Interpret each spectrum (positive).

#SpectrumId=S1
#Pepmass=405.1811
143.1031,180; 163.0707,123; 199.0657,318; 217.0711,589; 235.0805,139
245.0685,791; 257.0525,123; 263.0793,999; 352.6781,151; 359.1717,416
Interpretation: Tentative composition C24H25N2O4+. A better scan would help confirm this. (p = 0.78). RT = 1.5 min.
Peak formulas, by exact mass: 163.0707: C5H11N2O4+; 245.0685: C16H9N2O+ (loss of C8H16O3); 257.0525: C13H9N2O4+ (loss of C11H16); 263.0793: C16H11N2O2+ (loss of C8H14O2); 359.1717: C23H23N2O2+ (loss of CH2O2)

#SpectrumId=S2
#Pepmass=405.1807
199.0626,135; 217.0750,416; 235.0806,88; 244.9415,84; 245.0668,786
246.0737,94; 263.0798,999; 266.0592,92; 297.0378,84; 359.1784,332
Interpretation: Tentative composition C24H25N2O4+. A better scan would help confirm this. (p = 0.78). RT = 1.5 min.
Peak formulas, by exact mass: 217.0750: C15H9N2+ (loss of C9H16O4); 246.0737: C13H12NO4+ (loss of C11H13N); 263.0798: C16H11N2O2+ (loss of C8H14O2)

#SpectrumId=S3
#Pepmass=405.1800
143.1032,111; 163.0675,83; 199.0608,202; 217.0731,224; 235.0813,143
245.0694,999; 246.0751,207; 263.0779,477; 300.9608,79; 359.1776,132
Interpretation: Tentative composition C24H25N2O4+. A better scan would help confirm this. (p = 0.76). RT = 1.5 min.
Peak formulas, by exact mass: 245.0694: C16H9N2O+ (loss of C8H16O3); 263.0779: C16H11N2O2+ (loss of C8H14O2); 359.1776: C23H23N2O2+ (loss of CH2O2)

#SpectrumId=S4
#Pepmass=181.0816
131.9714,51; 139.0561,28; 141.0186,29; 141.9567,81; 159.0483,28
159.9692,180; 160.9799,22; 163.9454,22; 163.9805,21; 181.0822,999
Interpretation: Reads as inorganic or metal-containing ion. A better scan would help confirm this. (p = 0.56). RT = 1.7 min

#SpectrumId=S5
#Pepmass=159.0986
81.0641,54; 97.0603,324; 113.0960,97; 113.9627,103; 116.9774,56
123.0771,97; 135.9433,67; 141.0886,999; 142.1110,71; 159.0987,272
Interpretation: Tentative composition C6H16NaO3+. This ion alone may not settle the call. (p = 0.59). RT = 1.8 min.
Peak formulas, by exact mass: 97.0603: C4H10NaO+ (loss of C2H6O2); 141.0886: C6H14NaO2+ (loss of H2O); 159.0987: C6H16NaO3+ precursor

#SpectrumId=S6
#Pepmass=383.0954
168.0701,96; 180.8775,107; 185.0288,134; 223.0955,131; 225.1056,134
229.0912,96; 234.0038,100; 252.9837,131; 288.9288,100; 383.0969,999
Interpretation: Tentative composition C15H20NaO10+. A better scan would help confirm this. RT = 1.8 min

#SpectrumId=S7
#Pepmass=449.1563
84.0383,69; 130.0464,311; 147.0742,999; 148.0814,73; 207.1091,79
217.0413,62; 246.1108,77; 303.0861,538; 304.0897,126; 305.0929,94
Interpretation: Ion C21H25N2O9+, likely [M+H]+ of C21H24N2O9; structure open. A better scan would help confirm this. (p = 0.82). RT = 1.9 min.
Possible structures for C21H24N2O9 [M+H]+ (probability): 0.12 NC(=O)CCC(NCc1c(O)cc(O)c2c1OC(c1ccc(O)c(O)c1)C(O)C2)C(=O)O (in silico); 0.88 other
Peak formulas, by exact mass: 147.0742: C5H11N2O3+; 246.1108: C14H16NO3+; 303.0861: C16H15O6+ (loss of C5H10N2O3)

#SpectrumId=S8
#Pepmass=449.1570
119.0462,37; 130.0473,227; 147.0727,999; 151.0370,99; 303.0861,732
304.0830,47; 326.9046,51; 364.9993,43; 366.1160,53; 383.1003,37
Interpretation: Ion C21H25N2O9+, likely [M+H]+ of C21H24N2O9; structure open. RT = 1.9 min

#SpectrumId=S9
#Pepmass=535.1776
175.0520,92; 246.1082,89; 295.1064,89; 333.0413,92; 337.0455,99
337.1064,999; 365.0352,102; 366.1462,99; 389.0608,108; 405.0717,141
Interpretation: Tentative composition C25H26F3N4O6+. A better scan would help confirm this. (p = 0.77). RT = 2.0 min.
Peak formulas, by exact mass: 365.0352: C16H8F3N2O5+ (loss of C9H18N2O); 389.0608: C20H12F3O5+ (loss of C5H14N4O)

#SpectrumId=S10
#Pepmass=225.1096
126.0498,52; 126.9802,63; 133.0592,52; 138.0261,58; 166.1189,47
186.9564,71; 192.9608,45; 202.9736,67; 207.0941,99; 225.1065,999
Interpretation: Tentative composition C10H18NaO4+. The call may need more than this one scan. RT = 2.1 min

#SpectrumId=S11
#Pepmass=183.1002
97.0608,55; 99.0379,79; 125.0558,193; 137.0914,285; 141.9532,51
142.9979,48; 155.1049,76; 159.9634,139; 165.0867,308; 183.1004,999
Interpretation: Tentative composition C10H15O3+. RT = 2.1 min

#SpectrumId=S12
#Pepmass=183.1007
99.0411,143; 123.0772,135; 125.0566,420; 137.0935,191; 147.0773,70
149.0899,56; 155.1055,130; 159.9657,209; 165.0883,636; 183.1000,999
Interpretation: Tentative composition C10H15O3+. RT = 2.1 min

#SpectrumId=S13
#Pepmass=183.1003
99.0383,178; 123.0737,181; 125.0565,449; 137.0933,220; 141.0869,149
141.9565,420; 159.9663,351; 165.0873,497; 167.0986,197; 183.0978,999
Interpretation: Precursor loses CH2O2 to 137.0933. No confident formula. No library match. RT = 2.1 min

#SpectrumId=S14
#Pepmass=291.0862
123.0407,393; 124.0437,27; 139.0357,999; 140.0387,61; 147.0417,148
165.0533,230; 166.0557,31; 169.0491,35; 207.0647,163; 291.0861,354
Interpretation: The ion is C15H15O6+. A better scan would help confirm this. Much of the strong signal is not assigned to this ion. RT = 2.1 min

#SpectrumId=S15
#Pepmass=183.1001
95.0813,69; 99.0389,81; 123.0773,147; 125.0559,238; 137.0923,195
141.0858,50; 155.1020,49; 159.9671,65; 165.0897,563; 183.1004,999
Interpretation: Tentative composition C10H15O3+. RT = 2.1 min

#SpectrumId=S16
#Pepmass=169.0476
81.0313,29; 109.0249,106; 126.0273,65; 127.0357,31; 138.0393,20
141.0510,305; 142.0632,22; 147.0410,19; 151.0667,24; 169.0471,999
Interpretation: Tentative composition C8H9O4+. A better scan would help confirm this. RT = 2.2 min

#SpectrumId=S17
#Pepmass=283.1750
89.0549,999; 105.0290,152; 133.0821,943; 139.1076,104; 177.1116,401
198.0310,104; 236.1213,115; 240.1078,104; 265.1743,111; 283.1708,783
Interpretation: Tentative composition C12H27O7+. Much of the strong signal is not assigned to this ion. RT = 2.2 min

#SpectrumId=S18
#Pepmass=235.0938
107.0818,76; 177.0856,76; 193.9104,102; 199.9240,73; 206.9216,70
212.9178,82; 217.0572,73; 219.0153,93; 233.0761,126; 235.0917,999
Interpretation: The ion is C11H16NaO4+. This ion alone may not settle the call. RT = 2.2 min

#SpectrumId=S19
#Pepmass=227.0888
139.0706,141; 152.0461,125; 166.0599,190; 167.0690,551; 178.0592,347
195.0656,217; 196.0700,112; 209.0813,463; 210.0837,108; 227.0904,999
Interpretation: Ion C11H15O5+, likely [M+H]+ of C11H14O5; structure open. A better scan would help confirm this. (p = 0.78). RT = 2.3 min.
Peak formulas, by exact mass: 167.0690: C9H11O3+ (loss of C2H4O2); 195.0656: C10H11O4+ (loss of CH4O); 209.0813: C11H13O4+ (loss of H2O); 227.0904: C11H15O5+ precursor

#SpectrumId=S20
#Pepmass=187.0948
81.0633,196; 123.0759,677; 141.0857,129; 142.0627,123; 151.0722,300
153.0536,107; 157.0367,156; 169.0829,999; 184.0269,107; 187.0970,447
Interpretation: The ion is C9H15O4+. A better scan would help confirm this. RT = 2.3 min

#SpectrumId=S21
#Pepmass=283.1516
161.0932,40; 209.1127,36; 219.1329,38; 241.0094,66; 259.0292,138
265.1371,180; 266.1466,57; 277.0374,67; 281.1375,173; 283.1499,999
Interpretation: Tentative composition C15H23O5+. A better scan would help confirm this. RT = 2.4 min

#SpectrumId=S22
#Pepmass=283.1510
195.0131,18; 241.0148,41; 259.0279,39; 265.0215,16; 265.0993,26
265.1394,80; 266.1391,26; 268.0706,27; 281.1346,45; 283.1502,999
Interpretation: Tentative composition C15H23O5+. A better scan would help confirm this. RT = 2.4 min

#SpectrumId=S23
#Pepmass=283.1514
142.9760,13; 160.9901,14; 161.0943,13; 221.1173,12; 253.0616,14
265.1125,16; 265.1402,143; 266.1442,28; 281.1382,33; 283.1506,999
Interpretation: Tentative composition C15H23O5+. A better scan would help confirm this. (p = 0.81). RT = 2.4 min.
Possible structures for C15H22O5 [M+H]+ (probability): 0.11 artemisinin, CC1CCC2C(C)C(=O)OC3OC4(C)CCC1C32OO4; 0.05 11-O-debenzoyltashironin, CC1CCC2(O)C13CC(=O)C1(C)C(O)(OCC21C)C3O; 0.04 C=C1C(O)OC2OC3(C)CCC4C(C)CCC1C24OO3; 0.80 other
Peak formulas, by exact mass: 161.0943: C11H13O+ (loss of C4H10O4); 221.1173: C13H17O3+ (loss of C2H6O2); 265.1402: C15H21O4+ (loss of H2O); 283.1506: C15H23O5+ precursor

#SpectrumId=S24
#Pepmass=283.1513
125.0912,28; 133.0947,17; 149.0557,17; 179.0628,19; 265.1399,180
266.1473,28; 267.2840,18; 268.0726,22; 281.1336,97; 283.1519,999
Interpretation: Tentative composition C15H23O5+. A better scan would help confirm this. (p = 0.83). RT = 2.4 min.
Possible structures for C15H22O5 [M+H]+ (probability): 0.11 artemisinin, CC1CCC2C(C)C(=O)OC3OC4(C)CCC1C32OO4; 0.05 11-O-debenzoyltashironin, CC1CCC2(O)C13CC(=O)C1(C)C(O)(OCC21C)C3O; 0.04 C=C1C(O)OC2OC3(C)CCC4C(C)CCC1C24OO3; 0.80 other
Peak formulas, by exact mass: 265.1399: C15H21O4+ (loss of H2O); 283.1519: C15H23O5+ precursor

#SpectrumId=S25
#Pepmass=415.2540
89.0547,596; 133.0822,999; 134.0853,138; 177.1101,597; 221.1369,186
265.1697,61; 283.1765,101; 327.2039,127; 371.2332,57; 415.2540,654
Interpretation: The ion is C18H39O10+. A better scan would help confirm this. Much of the strong signal is not assigned to this ion. RT = 2.4 min

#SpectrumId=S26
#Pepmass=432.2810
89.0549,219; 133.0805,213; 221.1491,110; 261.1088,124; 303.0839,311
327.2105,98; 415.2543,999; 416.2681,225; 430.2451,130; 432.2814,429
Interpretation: Tentative composition C18H42NO10+. This ion alone may not settle the call. RT = 2.5 min

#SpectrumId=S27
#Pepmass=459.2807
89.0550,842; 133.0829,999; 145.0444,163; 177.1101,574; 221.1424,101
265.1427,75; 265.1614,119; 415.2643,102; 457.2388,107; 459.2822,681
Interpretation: The ion is C20H43O11+. Much of the strong signal is not assigned to this ion. RT = 2.5 min

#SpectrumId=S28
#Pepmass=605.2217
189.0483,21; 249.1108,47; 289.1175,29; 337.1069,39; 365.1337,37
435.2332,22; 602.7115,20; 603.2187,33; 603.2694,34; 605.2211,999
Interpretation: Tentatively Lyoniresinol 9'-glucoside, COc1cc(C2c3c(cc(OC)c(O)c3OC)CC(CO)C2COC2OC(CO)C(O)C(O)C2O)cc(OC)c1O or a related isomer (C28H38O13, [M+Na]+). A better scan would help confirm this. (p = 0.53). RT = 2.5 min.
Possible structures for C28H38O13 [M+Na]+ (probability): 0.53 Lyoniresinol 9'-glucoside, COc1cc(C2c3c(cc(OC)c(O)c3OC)CC(CO)C2COC2OC(CO)C(O)C(O)C2O)cc(OC)c1O; 0.47 other
Peak formulas, by exact mass: 289.1175: C18H18NaO2+; 337.1069: C11H22NaO10+; 365.1337: C20H22NaO5+

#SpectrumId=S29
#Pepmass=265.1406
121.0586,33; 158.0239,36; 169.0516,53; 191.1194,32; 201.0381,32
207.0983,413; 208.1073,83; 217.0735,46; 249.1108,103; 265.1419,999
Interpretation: Tentative composition C15H21O4+. A better scan would help confirm this. RT = 2.6 min

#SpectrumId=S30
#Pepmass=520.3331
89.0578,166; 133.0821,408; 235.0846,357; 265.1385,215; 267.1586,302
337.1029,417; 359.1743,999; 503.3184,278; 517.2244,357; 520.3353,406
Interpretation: Tentative composition C22H50NO12+. A better scan would help confirm this. RT = 2.6 min

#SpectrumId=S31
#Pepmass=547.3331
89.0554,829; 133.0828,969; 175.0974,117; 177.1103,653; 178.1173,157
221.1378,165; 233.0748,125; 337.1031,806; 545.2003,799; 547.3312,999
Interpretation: The ion is C24H51O13+. Much of the strong signal is not assigned to this ion. RT = 2.6 min

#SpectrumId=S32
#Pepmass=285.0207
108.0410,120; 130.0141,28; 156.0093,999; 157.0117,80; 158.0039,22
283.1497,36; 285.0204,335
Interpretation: [M+H]+ of C10H9ClN4O2S, probably Sulfachloropyridazine, Nc1ccc(S(=O)(=O)Nc2ccc(Cl)nn2)cc1. Class: Benzene and substituted derivatives. (p = 0.90). RT = 2.6 min.
Possible structures for C10H9ClN4O2S [M+H]+ (probability): 0.90 Sulfachloropyridazine, Nc1ccc(S(=O)(=O)Nc2ccc(Cl)nn2)cc1; 0.04 Sulfaclozine, Nc1ccc(S(=O)(=O)Nc2cncc(Cl)n2)cc1; 0.06 other

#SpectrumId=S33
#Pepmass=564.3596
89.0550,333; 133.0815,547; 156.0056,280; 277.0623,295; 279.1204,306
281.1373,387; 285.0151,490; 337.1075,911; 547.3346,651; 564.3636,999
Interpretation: Precursor loses NH3 to 547.3346. No confident formula. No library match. RT = 2.6 min

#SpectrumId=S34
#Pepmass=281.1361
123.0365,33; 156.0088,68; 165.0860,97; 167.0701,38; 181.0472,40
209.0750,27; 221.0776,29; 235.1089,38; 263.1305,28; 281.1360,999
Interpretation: Tentative composition C15H21O5+. A better scan would help confirm this. RT = 2.6 min

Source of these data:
Species: Homo sapiens
Instrument: maXis
Clinical group: healthy
Material: skin
Dataset: DrugMetabolism
